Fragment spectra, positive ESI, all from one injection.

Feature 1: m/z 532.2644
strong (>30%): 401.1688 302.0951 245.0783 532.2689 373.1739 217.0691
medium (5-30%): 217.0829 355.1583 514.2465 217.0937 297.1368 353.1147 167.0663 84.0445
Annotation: By mass alone: 84.0445 C4H6NO+. RT = 8.7 min

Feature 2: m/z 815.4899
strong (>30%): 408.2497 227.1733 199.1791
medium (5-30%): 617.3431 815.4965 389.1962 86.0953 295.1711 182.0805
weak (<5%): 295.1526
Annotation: C42H67N6O10+; most likely C21H33N3O5 as [2M+H]+. No structure assigned. This ion alone may not settle the call. RT = 8.7 min

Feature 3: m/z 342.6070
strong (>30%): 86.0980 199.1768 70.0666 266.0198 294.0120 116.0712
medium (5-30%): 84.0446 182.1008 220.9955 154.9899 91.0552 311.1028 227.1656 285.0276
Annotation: By mass alone: 116.0712 C5H10NO2+, 91.0552 C7H7+, 84.0446 C4H6NO+. RT = 8.8 min

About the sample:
Source given for the study: vinegar
Acquired on: Agilent 5977B,  TripleTOF5600
Material: commercial vinegar
Title: Comprehensive Metabolomic Comparison of Five Cereal Vinegars Using Non-Targeted and Chemical Isotope Labeling LC-MS Analysis
Tags: GC-MS, LC-MS
